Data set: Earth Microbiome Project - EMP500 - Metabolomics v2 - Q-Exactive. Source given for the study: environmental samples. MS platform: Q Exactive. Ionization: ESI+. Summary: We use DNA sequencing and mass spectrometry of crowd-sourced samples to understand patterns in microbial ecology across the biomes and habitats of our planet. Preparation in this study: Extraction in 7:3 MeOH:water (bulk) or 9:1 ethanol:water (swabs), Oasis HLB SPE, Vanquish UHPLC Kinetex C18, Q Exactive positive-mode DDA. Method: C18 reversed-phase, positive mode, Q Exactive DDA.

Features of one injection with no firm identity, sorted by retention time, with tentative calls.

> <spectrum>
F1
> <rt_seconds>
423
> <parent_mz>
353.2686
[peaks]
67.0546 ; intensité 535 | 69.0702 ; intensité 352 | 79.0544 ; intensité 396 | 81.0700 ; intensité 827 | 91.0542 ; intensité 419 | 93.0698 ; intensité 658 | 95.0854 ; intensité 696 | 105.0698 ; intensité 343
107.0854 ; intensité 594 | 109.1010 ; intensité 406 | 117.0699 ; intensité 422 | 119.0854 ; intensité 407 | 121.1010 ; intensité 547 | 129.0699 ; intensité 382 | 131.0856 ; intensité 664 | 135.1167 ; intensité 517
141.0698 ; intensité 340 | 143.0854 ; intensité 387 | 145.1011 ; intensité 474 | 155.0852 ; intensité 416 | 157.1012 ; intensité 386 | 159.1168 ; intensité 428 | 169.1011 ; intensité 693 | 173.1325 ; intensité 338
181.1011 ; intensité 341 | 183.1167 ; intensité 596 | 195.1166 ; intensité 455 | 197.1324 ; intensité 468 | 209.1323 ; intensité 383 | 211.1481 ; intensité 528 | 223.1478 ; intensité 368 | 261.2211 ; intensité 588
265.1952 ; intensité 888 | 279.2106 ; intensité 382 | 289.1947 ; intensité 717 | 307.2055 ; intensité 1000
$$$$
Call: C21H37O4+; most likely C21H36O4 as [M+H]+. No structure assigned. (p = 0.76).
Annotated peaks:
  67.0546: C5H7+
  69.0702: C5H9+
  79.0544: C6H7+
  81.0700: C6H9+
  91.0542: C7H7+
  93.0698: C7H9+
  95.0854: C7H11+
  105.0698: C8H9+
  107.0854: C8H11+
  109.1010: C8H13+
  117.0699: C9H9+
  119.0854: C9H11+
  121.1010: C9H13+
  129.0699: C10H9+
  131.0856: C10H11+
  135.1167: C10H15+
  141.0698: C11H9+
  143.0854: C11H11+
  155.0852: C12H11+
  157.1012: C12H13+
  159.1168: C12H15+
  169.1011: C13H13+
  173.1325: C13H17+
  181.1011: C14H13+
  183.1167: C14H15+
  261.2211: C18H29O+ (C3H8O3 lost)
  265.1952: C20H25+ (CH12O4 lost)

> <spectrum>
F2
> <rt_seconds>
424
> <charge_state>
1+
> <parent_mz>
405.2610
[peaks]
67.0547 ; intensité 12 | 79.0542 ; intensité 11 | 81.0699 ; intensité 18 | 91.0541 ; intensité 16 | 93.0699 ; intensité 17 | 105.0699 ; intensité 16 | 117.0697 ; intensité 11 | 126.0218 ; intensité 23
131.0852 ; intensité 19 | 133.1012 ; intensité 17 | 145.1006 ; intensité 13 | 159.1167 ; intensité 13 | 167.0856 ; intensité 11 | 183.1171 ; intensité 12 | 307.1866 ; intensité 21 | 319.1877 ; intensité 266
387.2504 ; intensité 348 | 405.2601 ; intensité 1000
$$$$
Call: C22H38NaO5+; most likely C22H38O5 as [M+Na]+. No structure assigned. (p = 0.89).
Annotated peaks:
  81.0699: C6H9+
  91.0541: C7H7+
  93.0699: C7H9+
  105.0699: C8H9+
  131.0852: C10H11+
  133.1012: C10H13+
  319.1877: C17H28NaO4+ (C5H10O lost)
  387.2504: C22H36NaO4+ (H2O lost)
  405.2601: precursor

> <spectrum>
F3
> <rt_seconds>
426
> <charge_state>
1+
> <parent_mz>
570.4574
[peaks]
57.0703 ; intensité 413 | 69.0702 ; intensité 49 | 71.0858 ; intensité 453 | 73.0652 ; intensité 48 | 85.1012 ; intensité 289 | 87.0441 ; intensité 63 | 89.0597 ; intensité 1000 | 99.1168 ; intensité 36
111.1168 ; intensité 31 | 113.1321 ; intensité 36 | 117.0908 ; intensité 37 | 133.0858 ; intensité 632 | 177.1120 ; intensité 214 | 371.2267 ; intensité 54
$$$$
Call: [M+NH4]+ of C29H60O9; a weak lead is CCCCCCCCCCCCCOCCOCCOCCOCCOCCOCCOCCOCCO or something close to it. (p = 0.52).
Ranked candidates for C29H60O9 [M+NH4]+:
  CCCCCCCCCCCCCOCCOCCOCCOCCOCCOCCOCCOCCO (0.41)
  CC(C)CCCCCCCCCCOCCOCCOCCOCCOCCOCCOCCOCCO (0.10)
  not listed (0.49)
Annotated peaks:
  57.0703: C4H9+
  69.0702: C5H9+
  71.0858: C5H11+
  73.0652: C4H9O+
  85.1012: C6H13+
  87.0441: C4H7O2+
  89.0597: C4H9O2+
  133.0858: C6H13O3+
  177.1120: C8H17O4+
  371.2267: C16H35O9+

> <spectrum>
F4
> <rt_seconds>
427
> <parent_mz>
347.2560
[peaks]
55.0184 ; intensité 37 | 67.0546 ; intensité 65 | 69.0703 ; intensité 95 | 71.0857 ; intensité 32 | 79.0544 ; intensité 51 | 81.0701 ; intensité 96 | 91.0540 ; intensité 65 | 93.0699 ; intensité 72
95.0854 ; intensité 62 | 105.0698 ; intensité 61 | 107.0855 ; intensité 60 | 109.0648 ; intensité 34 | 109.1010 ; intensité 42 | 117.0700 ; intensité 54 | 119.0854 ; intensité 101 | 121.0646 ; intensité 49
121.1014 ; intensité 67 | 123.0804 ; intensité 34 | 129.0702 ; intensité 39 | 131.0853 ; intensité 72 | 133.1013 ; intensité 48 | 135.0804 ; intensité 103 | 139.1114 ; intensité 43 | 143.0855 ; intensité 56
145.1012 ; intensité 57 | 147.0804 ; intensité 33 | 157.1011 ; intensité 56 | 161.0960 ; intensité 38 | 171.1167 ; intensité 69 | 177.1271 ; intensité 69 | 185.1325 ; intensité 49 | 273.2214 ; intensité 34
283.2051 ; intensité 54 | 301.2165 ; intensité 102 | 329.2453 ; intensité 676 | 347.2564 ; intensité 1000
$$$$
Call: Tentative composition C22H35O3+. (p = 0.80).
Annotated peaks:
  55.0184: C3H3O+
  67.0546: C5H7+
  69.0703: C5H9+
  71.0857: C5H11+
  79.0544: C6H7+
  81.0701: C6H9+
  91.0540: C7H7+
  93.0699: C7H9+
  95.0854: C7H11+
  105.0698: C8H9+
  107.0855: C8H11+
  109.0648: C7H9O+
  109.1010: C8H13+
  117.0700: C9H9+
  119.0854: C9H11+
  121.0646: C8H9O+
  121.1014: C9H13+
  123.0804: C8H11O+
  129.0702: C10H9+
  131.0853: C10H11+
  133.1013: C10H13+
  135.0804: C9H11O+
  139.1114: C9H15O+
  143.0855: C11H11+
  147.0804: C10H11O+
  157.1011: C12H13+
  161.0960: C11H13O+
  171.1167: C13H15+
  177.1271: C12H17O+
  185.1325: C14H17+
  273.2214: C19H29O+ (C3H6O2 lost)
  283.2051: C20H27O+ (C2H8O2 lost)
  301.2165: C20H29O2+ (C2H6O lost)
  347.2564: precursor

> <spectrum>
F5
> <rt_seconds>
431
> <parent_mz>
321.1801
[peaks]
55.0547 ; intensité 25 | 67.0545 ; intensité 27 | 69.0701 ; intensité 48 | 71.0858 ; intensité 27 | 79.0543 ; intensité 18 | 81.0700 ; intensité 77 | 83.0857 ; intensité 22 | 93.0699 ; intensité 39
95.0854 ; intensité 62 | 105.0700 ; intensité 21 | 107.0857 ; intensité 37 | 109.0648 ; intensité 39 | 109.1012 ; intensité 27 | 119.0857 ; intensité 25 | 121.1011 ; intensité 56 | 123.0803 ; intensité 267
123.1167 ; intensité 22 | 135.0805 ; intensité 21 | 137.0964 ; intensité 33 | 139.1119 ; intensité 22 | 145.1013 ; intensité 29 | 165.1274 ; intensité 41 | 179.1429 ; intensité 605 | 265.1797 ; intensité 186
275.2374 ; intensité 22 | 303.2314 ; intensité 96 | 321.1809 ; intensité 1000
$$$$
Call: By mass alone: 165.1274 C11H17O+, 137.0964 C9H13O+, 123.0803 C8H11O+, 121.1011 C9H13+, 109.0648 C7H9O+, 107.0857 C8H11+, 95.0854 C7H11+, 93.0699 C7H9+, 81.0700 C6H9+, 69.0701 C5H9+. Formula candidates: C17H25N2O4+, score 0.16. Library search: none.

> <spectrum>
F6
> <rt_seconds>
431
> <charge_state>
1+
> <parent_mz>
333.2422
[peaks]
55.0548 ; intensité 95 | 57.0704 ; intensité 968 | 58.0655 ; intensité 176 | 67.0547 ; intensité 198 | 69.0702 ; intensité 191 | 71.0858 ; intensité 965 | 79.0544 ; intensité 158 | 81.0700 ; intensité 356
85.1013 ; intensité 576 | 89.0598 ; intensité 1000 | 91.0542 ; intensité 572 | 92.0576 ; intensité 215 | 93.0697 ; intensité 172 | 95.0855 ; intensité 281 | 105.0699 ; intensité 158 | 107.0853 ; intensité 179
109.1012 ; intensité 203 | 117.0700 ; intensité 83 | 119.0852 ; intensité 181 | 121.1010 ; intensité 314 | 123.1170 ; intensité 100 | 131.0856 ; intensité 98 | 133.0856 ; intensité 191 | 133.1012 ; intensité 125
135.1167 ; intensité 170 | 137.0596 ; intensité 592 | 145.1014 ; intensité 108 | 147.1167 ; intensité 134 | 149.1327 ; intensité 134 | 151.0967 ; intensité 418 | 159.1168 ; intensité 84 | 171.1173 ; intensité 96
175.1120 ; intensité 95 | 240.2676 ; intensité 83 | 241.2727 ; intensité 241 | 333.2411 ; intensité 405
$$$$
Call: Composition C21H33O3+; not identified further. This scan alone may not settle the call. (p = 0.98).
Annotated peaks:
  55.0548: C4H7+
  57.0704: C4H9+
  67.0547: C5H7+
  69.0702: C5H9+
  71.0858: C5H11+
  79.0544: C6H7+
  81.0700: C6H9+
  85.1013: C6H13+
  91.0542: C7H7+
  93.0697: C7H9+
  95.0855: C7H11+
  105.0699: C8H9+
  107.0853: C8H11+
  109.1012: C8H13+
  117.0700: C9H9+
  119.0852: C9H11+
  121.1010: C9H13+
  123.1170: C9H15+
  131.0856: C10H11+
  133.1012: C10H13+
  135.1167: C10H15+
  137.0596: C8H9O2+
  147.1167: C11H15+
  149.1327: C11H17+
  159.1168: C12H15+
  171.1173: C13H15+
  175.1120: C12H15O+
  333.2411: precursor

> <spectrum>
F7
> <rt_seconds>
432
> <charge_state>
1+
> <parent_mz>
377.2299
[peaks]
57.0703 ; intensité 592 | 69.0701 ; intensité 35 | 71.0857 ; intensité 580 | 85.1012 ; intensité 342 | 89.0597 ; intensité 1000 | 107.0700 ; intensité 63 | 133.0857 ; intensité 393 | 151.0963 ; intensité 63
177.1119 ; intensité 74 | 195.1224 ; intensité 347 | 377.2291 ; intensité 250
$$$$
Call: Tentative composition C20H34NaO5+. This scan alone may not settle the call. (p = 0.88).
Annotated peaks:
  57.0703: C4H9+
  71.0857: C5H11+
  85.1012: C6H13+
  107.0700: C4H11O3+
  151.0963: C6H15O4+
  195.1224: C8H19O5+
  377.2291: precursor

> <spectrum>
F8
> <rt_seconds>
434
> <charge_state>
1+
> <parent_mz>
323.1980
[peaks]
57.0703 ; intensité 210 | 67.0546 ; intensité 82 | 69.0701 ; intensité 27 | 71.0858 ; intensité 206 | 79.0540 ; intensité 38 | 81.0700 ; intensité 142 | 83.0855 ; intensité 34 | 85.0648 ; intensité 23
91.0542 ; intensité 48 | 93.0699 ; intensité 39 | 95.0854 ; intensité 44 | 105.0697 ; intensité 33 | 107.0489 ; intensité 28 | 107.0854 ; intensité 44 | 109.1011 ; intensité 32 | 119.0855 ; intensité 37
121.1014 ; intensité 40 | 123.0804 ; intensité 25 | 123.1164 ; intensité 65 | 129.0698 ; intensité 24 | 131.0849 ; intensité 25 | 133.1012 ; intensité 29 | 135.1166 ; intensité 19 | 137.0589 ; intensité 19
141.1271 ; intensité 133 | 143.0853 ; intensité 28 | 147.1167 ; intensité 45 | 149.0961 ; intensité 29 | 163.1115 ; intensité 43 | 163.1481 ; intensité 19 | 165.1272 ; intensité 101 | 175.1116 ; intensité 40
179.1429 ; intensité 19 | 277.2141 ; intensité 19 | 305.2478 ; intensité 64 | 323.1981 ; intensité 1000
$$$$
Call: Tentative composition C20H28NaO2+. (p = 0.58).
Annotated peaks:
  57.0703: C4H9+
  67.0546: C5H7+
  69.0701: C5H9+
  71.0858: C5H11+
  79.0540: C6H7+
  81.0700: C6H9+
  83.0855: C6H11+
  85.0648: C5H9O+
  91.0542: C7H7+
  93.0699: C7H9+
  95.0854: C7H11+
  105.0697: C8H9+
  107.0489: C7H7O+
  107.0854: C8H11+
  109.1011: C8H13+
  119.0855: C9H11+
  121.1014: C9H13+
  123.0804: C8H11O+
  123.1164: C9H15+
  129.0698: C10H9+
  131.0849: C10H11+
  133.1012: C10H13+
  135.1166: C10H15+
  137.0589: C8H9O2+
  141.1271: C9H17O+
  143.0853: C11H11+
  147.1167: C11H15+
  149.0961: C10H13O+
  163.1115: C11H15O+
  163.1481: C12H19+
  165.1272: C11H17O+
  175.1116: C12H15O+
  179.1429: C12H19O+
  323.1981: precursor
